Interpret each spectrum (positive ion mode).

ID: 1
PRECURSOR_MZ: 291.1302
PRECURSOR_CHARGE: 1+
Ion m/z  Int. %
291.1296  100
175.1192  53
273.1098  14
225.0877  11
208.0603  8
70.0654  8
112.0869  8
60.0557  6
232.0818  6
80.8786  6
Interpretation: Ion C10H19N4O6+, likely [M+H]+ of C10H18N4O6; structure open. A better scan would help confirm this. tR 528 s. CE 30.
Assigned peaks: 291.1296 precursor; 232.0818 C9H14NO6+ (loss of CH5N3); 175.1192 C6H15N4O2+; 112.0869 C5H10N3+; 70.0654 C4H8N+

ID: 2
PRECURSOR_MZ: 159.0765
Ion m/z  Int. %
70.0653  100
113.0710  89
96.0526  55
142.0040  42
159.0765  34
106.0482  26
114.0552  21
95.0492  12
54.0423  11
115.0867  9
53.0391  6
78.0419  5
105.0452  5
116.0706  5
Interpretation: Losses from the precursor: CH3NO to 114.0552, CH2O2 to 113.0710. Low-mass fragments fit 115.0867 C5H11N2O+, 114.0552 C5H8NO2+, 113.0710 C5H9N2O+, 95.0492 C6H7O+, 70.0653 C4H8N+, 53.0391 C4H5+. Possible markers: 70.0653 (proline immonium). No formula scored well. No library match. tR 528 s. CE 30.

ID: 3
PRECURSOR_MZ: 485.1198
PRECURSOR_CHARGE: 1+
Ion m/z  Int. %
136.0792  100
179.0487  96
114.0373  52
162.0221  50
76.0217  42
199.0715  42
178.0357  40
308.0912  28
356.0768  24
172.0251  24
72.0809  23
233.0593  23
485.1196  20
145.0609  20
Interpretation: [M+H]+ of C16H28N4O7S3; a weak lead is Sulforaphane-glutathione, C[S+]([O-])CCCCN=C(S)SCC(NC(=O)CCC(N)C(=O)O)C(=O)NCC(=O)O or something close to it. tR 531 s. CE 30.
Assigned peaks: 485.1196 precursor; 356.0768 C11H22N3O4S3+; 308.0912 C10H18N3O6S+; 199.0715 C8H11N2O4+; 162.0221 C5H8NO3S+; 145.0609 C5H9N2O3+; 136.0792 C5H14NOS+; 114.0373 C5H8NS+; 76.0217 C2H6NS+; 72.0809 C4H10N+
Possible structures for C16H28N4O7S3 [M+H]+ (probability): Sulforaphane-glutathione, C[S+]([O-])CCCCN=C(S)SCC(NC(=O)CCC(N)C(=O)O)C(=O)NCC(=O)O, p=0.68; none of these, p=0.32

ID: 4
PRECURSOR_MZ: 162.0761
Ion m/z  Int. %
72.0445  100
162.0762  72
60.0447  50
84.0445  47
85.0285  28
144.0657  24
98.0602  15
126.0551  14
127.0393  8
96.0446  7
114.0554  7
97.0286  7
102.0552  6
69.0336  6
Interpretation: [M+H-H2O]+ of C6H13NO5; a weak lead is 2-amino-3,4,5,6-tetrahydroxyhexanal, NC(C=O)C(O)C(O)C(O)CO or something close to it. tR 532 s. CE 30.
Assigned peaks: 162.0762 precursor; 144.0657 C6H10NO3+ (loss of H2O); 127.0393 C6H7O3+ (loss of H2O + NH3); 126.0551 C6H8NO2+ (loss of 2 H2O); 114.0554 C5H8NO2+ (loss of CH4O2); 102.0552 C4H8NO2+ (loss of C2H4O2); 98.0602 C5H8NO+ (loss of CH2O2 + H2O); 97.0286 C5H5O2+ (loss of CH7NO2); 96.0446 C5H6NO+ (loss of CH6O3); 85.0285 C4H5O2+ (loss of C2H7NO2); 84.0445 C4H6NO+ (loss of C2H6O3); 72.0445 C3H6NO+ (loss of C3H6O3); 69.0336 C4H5O+ (loss of C2H7NO3); 60.0447 C2H6NO+
Possible structures for C6H13NO5 [M+H-H2O]+ (probability): Glucosamine, NC1C(O)OC(CO)C(O)C1O, p=0.30; 2-amino-3,4,5,6-tetrahydroxyhexanal, NC(C=O)C(O)C(O)C(O)CO, p=0.16; 3-amino-3-deoxy-glucopyranose, NC1C(O)C(O)OC(CO)C1O, p=0.06; 4-amino-2,3,5,6-tetrahydroxyhexanal, NC(C(O)CO)C(O)C(O)C=O, p=0.06; 4-deoxy-4-amino-beta-glucose, NC1C(CO)OC(O)C(O)C1O, p=0.04; none of these, p=0.38

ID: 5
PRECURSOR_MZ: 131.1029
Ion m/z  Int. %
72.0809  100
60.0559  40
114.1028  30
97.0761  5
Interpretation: No formula scored well. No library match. The spectrum may be mixed. tR 532 s. CE 30.

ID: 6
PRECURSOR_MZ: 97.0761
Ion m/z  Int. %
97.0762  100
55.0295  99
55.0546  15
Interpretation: [M+H]+ of C5H8N2; best candidate, uncertain: Pyrrolidine-1-carbonitrile, N#CN1CCCC1. tR 532 s. CE 30.
Assigned peaks: 97.0762 precursor; 55.0546 C4H7+ (loss of CH2N2); 55.0295 C2H3N2+ (loss of C3H6)
Possible structures for C5H8N2 [M+H]+ (probability): Pyrrolidine-1-carbonitrile, N#CN1CCCC1, p=0.56; 3-methylazetidine-1-carbonitrile, CC1CN(C#N)C1, p=0.12; none of these, p=0.32

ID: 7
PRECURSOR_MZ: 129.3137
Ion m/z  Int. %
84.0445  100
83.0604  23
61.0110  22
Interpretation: No formula scored well. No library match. tR 533 s. CE 30.

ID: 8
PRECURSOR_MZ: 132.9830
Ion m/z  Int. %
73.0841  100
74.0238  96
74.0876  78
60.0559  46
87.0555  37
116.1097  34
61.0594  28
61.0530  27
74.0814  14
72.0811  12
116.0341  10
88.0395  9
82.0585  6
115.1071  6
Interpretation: No formula scored well. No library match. The spectrum may be mixed. tR 533 s. CE 30.

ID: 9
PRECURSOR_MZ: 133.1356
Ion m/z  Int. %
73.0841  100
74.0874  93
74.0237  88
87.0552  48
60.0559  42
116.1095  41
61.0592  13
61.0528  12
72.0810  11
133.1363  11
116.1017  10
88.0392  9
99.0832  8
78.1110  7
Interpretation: Losses from the precursor: NH3 to 116.1095. Low-mass fragments fit 72.0810 C4H10N+. No formula scored well. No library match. The spectrum may be mixed. tR 533 s. CE 30.

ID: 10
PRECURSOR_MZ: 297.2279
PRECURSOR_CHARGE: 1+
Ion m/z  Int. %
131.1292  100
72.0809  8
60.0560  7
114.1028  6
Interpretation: Low-mass fragments fit 131.1292 C5H15N4+, 114.1028 C5H12N3+, 72.0809 C4H10N+. No formula scored well. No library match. tR 533 s. CE 30.

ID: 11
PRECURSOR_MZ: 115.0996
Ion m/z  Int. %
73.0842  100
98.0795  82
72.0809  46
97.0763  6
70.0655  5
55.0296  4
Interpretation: Low-mass fragments fit 72.0809 C4H10N+, 70.0655 C4H8N+. No formula scored well. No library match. The spectrum may be mixed. tR 533 s. CE 30.

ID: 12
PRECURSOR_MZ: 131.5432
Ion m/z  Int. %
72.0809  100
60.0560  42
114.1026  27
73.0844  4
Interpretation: No formula scored well. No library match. The spectrum may be mixed. tR 533 s. CE 30.

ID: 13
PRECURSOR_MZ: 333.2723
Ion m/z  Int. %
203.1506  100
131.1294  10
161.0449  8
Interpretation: Low-mass fragments fit 131.1294 C5H15N4+. No formula scored well. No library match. tR 534 s. CE 30.

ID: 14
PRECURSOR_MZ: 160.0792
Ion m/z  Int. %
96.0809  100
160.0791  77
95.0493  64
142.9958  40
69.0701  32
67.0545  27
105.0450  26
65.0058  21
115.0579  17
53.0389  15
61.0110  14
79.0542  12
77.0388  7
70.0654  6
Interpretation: [M+H]+ of C7H13NOS; best candidate, uncertain: 6-methylsulfinylhexanenitrile, C[S+]([O-])CCCCCC#N. tR 534 s. CE 30.
Assigned peaks: 160.0791 precursor; 115.0579 C6H11S+ (loss of CH3NO); 96.0809 C6H10N+ (loss of CH4OS); 95.0493 C6H7O+ (loss of CH7NS); 79.0542 C6H7+ (loss of CH7NOS); 77.0388 C6H5+ (loss of CH9NOS); 70.0654 C4H8N+ (loss of C3H6OS); 69.0701 C5H9+ (loss of C2H5NOS); 67.0545 C5H7+ (loss of C2H7NOS); 65.0058 CH5OS+ (loss of C6H9N); 61.0110 C2H5S+ (loss of C5H9NO); 53.0389 C4H5+
Possible structures for C7H13NOS [M+H]+ (probability): 6-methylsulfinylhexanenitrile, C[S+]([O-])CCCCCC#N, p=0.52; 6-(methylthio)hexanenitrile oxide, CSCCCCCC#[N+][O-], p=0.07; none of these, p=0.41

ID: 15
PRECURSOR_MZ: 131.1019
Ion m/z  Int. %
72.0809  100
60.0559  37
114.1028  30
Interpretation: No formula scored well. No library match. The spectrum may be mixed. tR 535 s. CE 30.

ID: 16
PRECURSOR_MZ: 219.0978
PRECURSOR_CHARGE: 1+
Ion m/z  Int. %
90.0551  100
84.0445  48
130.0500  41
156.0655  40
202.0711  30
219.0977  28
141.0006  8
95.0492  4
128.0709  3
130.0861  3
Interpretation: Likely gamma-glutamyl-beta-alanine, NC(CCC(=O)NCCC(=O)O)C(=O)O (C8H14N2O5, [M+H]+). tR 536 s. CE 30.
Assigned peaks: 219.0977 precursor; 202.0711 C8H12NO5+ (loss of NH3); 156.0655 C7H10NO3+ (loss of CH5NO2); 130.0500 C5H8NO3+ (loss of C3H7NO2); 95.0492 C6H7O+; 90.0551 C3H8NO2+; 84.0445 C4H6NO+
Possible structures for C8H14N2O5 [M+H]+ (probability): gamma-glutamyl-beta-alanine, NC(CCC(=O)NCCC(=O)O)C(=O)O, p=0.78; CC(NC(=O)CCC(N)C(=O)O)C(=O)O, p=0.04; none of these, p=0.18

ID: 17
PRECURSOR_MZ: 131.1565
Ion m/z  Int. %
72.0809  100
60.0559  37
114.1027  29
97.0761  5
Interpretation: No formula scored well. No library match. The spectrum may be mixed. tR 536 s. CE 30.

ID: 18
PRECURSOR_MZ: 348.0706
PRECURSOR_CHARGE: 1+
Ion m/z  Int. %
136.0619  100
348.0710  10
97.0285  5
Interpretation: [M+H]+ of C10H14N5O7P; a weak lead is adenosine 5'-monophosphate, Nc1ncnc2c1ncn2C1OC(COP(=O)(O)O)C(O)C1O or something close to it. tR 536 s. CE 30.
Assigned peaks: 348.0710 precursor; 136.0619 C5H6N5+; 97.0285 C5H5O2+
Possible structures for C10H14N5O7P [M+H]+ (probability): adenosine 5'-monophosphate, Nc1ncnc2c1ncn2C1OC(COP(=O)(O)O)C(O)C1O, p=0.48; 2'-Adenylic acid, Nc1ncnc2c1ncn2C1OC(CO)C(O)C1OP(=O)(O)O, p=0.06; 3'-AMP, Nc1ncnc2c1ncn2C1OC(CO)C(OP(=O)(O)O)C1O, p=0.04; Alpha-adenosine monophosphate, Nc1ncnc2ncn(C3OC(COP(=O)(O)O)C(O)C3O)c12, p=0.03; none of these, p=0.39

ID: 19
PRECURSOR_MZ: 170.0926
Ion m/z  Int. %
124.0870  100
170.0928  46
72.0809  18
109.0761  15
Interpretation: Likely 1-Methyl-L-histidine, Cn1cnc(CC(N)C(=O)O)c1 (C7H11N3O2, [M+H]+). tR 536 s. CE 30.
Assigned peaks: 170.0928 precursor; 124.0870 C6H10N3+ (loss of CH2O2); 109.0761 C6H9N2+ (loss of CH3NO2); 72.0809 C4H10N+ (loss of C3H2N2O2)
Possible structures for C7H11N3O2 [M+H]+ (probability): 1-Methyl-L-histidine, Cn1cnc(CC(N)C(=O)O)c1, p=0.79; 3-methylhistidine, Cn1cncc1CC(N)C(=O)O, p=0.04; none of these, p=0.17

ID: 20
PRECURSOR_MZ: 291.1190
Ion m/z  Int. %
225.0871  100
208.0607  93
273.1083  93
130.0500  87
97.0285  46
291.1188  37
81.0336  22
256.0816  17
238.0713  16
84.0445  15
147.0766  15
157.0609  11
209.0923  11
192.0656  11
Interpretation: Ion C11H19N2O7+, likely [M+H]+ of C11H18N2O7; structure open. Class: Carboxylic acids and derivatives. tR 538 s. CE 30.
Assigned peaks: 291.1188 precursor; 273.1083 C11H17N2O6+ (loss of H2O); 256.0816 C11H14NO6+ (loss of H2O + NH3); 238.0713 C11H12NO5+ (loss of 2 H2O + NH3); 225.0871 C10H13N2O4+ (loss of CH6O3); 209.0923 C10H13N2O3+ (loss of CH6O4); 208.0607 C10H10NO4+ (loss of CH9NO3); 192.0656 C10H10NO3+ (loss of CH9NO4); 157.0609 C6H9N2O3+; 147.0766 C5H11N2O3+; 130.0500 C5H8NO3+; 97.0285 C5H5O2+; 84.0445 C4H6NO+; 81.0336 C5H5O+
Possible structures (probability): Chrysopine, NC(=O)CCC1NCC2(OCC(O)C(O)C2O)OC1=O as [M+H]+, p=0.25; NC(=O)CCC(NCC(=O)C(O)C(O)C(O)CO)C(=O)O as [M+H-H2O]+, p=0.21; none of these, p=0.54

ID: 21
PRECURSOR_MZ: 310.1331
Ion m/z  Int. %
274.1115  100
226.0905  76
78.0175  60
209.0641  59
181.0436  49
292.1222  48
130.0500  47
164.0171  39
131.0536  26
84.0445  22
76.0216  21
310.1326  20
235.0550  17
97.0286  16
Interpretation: The ion is C11H21N2O8+. The selected precursor is its M+1 isotope peak. tR 538 s. CE 30.

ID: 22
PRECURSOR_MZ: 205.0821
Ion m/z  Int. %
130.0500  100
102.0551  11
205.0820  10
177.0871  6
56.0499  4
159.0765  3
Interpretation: Ion C7H13N2O5+, likely [M+H]+ of C7H12N2O5; structure open. tR 539 s. CE 30.
Assigned peaks: 205.0820 precursor; 177.0871 C6H13N2O4+ (loss of CO); 130.0500 C5H8NO3+ (loss of C2H5NO2); 102.0551 C4H8NO2+; 56.0499 C3H6N+
Possible structures for C7H12N2O5 [M+H]+ (probability): glycyl-glutamate, NCC(=O)NC(CCC(=O)O)C(=O)O, p=0.08; Glutamylglycine, NC(CCC(=O)NCC(=O)O)C(=O)O, p=0.05; none of these, p=0.87

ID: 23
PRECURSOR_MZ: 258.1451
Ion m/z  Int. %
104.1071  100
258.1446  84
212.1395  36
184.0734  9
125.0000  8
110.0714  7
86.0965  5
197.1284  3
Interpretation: Ion formula probably C11H20N3O4+. The spectrum may be mixed. tR 539 s. CE 30.
Assigned peaks: 258.1446 precursor; 212.1395 C10H18N3O2+ (loss of CH2O2); 110.0714 C5H8N3+; 104.1071 C5H14NO+; 86.0965 C5H12N+

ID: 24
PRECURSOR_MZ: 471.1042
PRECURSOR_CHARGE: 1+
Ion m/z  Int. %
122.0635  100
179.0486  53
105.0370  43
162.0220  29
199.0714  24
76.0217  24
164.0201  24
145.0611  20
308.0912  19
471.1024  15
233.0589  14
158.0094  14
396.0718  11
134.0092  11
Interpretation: [M+H]+ of C15H26N4O7S3; a weak lead is Iberin-glutathione, C[S+]([O-])CCCN=C(S)SCC(NC(=O)CCC(N)C(=O)O)C(=O)NCC(=O)O or something close to it. Class: Carboxylic acids and derivatives. tR 540 s. CE 30.
Assigned peaks: 471.1024 precursor; 396.0718 C13H22N3O5S3+ (loss of C2H5NO2); 308.0912 C10H18N3O6S+; 233.0589 C8H13N2O4S+; 199.0714 C8H11N2O4+; 162.0220 C5H8NO3S+; 145.0611 C5H9N2O3+; 122.0635 C4H12NOS+; 105.0370 C4H9OS+; 76.0217 C2H6NS+
Possible structures for C15H26N4O7S3 [M+H]+ (probability): Iberin-glutathione, C[S+]([O-])CCCN=C(S)SCC(NC(=O)CCC(N)C(=O)O)C(=O)NCC(=O)O, p=0.38; none of these, p=0.62

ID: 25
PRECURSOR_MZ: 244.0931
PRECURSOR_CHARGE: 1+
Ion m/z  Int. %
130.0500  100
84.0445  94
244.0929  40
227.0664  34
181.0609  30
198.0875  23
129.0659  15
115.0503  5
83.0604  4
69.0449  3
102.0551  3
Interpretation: Likely gamma-Glutamyl-beta-cyanoalanine, N#CCC(NC(=O)CCC(N)C(=O)O)C(=O)O (C9H13N3O5, [M+H]+). Class: Carboxylic acids and derivatives. tR 540 s. CE 30.
Assigned peaks: 244.0929 precursor; 227.0664 C9H11N2O5+ (loss of NH3); 198.0875 C8H12N3O3+ (loss of CH2O2); 181.0609 C8H9N2O3+ (loss of CH5NO2); 130.0500 C5H8NO3+ (*C(=O)CCC(N)C(=O)O); 129.0659 C5H9N2O2+; 115.0503 C4H7N2O2+ (*NC(CC#N)C(=O)O); 84.0445 C4H6NO+; 83.0604 C4H7N2+
Possible structures for C9H13N3O5 [M+H]+ (probability): gamma-Glutamyl-beta-cyanoalanine, N#CCC(NC(=O)CCC(N)C(=O)O)C(=O)O, p=0.74; none of these, p=0.26

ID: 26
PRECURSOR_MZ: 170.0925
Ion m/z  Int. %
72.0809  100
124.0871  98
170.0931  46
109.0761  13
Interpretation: Likely 1-Methyl-L-histidine, Cn1cnc(CC(N)C(=O)O)c1 (C7H11N3O2, [M+H]+). tR 540 s. CE 30.
Assigned peaks: 170.0931 precursor; 124.0871 C6H10N3+ (loss of CH2O2); 109.0761 C6H9N2+ (loss of CH3NO2); 72.0809 C4H10N+ (loss of C3H2N2O2)
Possible structures for C7H11N3O2 [M+H]+ (probability): 1-Methyl-L-histidine, Cn1cnc(CC(N)C(=O)O)c1, p=0.75; 3-methylhistidine, Cn1cncc1CC(N)C(=O)O, p=0.04; none of these, p=0.21

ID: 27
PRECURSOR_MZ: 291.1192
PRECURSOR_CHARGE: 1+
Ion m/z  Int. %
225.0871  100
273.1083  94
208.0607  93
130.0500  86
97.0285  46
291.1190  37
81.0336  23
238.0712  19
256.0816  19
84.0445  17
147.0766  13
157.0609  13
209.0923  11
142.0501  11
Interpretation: Ion C11H19N2O7+, likely [M+H]+ of C11H18N2O7; structure open. tR 541 s. CE 30.
Assigned peaks: 291.1190 precursor; 273.1083 C11H17N2O6+ (loss of H2O); 256.0816 C11H14NO6+ (loss of H2O + NH3); 238.0712 C11H12NO5+ (loss of 2 H2O + NH3); 225.0871 C10H13N2O4+ (loss of CH6O3); 209.0923 C10H13N2O3+ (loss of CH6O4); 208.0607 C10H10NO4+ (loss of CH9NO3); 157.0609 C6H9N2O3+; 147.0766 C5H11N2O3+; 142.0501 C6H8NO3+; 130.0500 C5H8NO3+; 97.0285 C5H5O2+; 84.0445 C4H6NO+; 81.0336 C5H5O+
Possible structures (probability): Chrysopine, NC(=O)CCC1NCC2(OCC(O)C(O)C2O)OC1=O as [M+H]+, p=0.25; NC(=O)CCC(NCC(=O)C(O)C(O)C(O)CO)C(=O)O as [M+H-H2O]+, p=0.21; none of these, p=0.54

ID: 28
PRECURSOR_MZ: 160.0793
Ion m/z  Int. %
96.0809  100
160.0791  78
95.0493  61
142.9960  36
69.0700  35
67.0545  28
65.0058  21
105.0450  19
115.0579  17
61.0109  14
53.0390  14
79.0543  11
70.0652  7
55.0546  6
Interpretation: [M+H]+ of C7H13NOS; best candidate, uncertain: 6-methylsulfinylhexanenitrile, C[S+]([O-])CCCCCC#N. tR 541 s. CE 30.
Assigned peaks: 160.0791 precursor; 115.0579 C6H11S+ (loss of CH3NO); 96.0809 C6H10N+ (loss of CH4OS); 95.0493 C6H7O+ (loss of CH7NS); 79.0543 C6H7+ (loss of CH7NOS); 70.0652 C4H8N+ (loss of C3H6OS); 69.0700 C5H9+ (loss of C2H5NOS); 67.0545 C5H7+ (loss of C2H7NOS); 65.0058 CH5OS+ (loss of C6H9N); 61.0109 C2H5S+ (loss of C5H9NO); 55.0546 C4H7+; 53.0390 C4H5+
Possible structures for C7H13NOS [M+H]+ (probability): 6-methylsulfinylhexanenitrile, C[S+]([O-])CCCCCC#N, p=0.52; 6-(methylthio)hexanenitrile oxide, CSCCCCCC#[N+][O-], p=0.07; none of these, p=0.41

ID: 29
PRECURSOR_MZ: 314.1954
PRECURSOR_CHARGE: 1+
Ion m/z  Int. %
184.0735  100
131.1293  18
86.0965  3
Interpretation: Low-mass fragments fit 131.1293 C5H15N4+. Tentative formulas, best first: C15H25N5NaO+, score 0.18. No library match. tR 541 s. CE 30.

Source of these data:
Organism: Arabidopsis thaliana
MS platform: Thermo Q Exactive HF hybrid Orbitrap
Material: plant tissue
Method: HILIC amide, positive mode
Project: Arabidopsis Nit1 knockout metabolomics
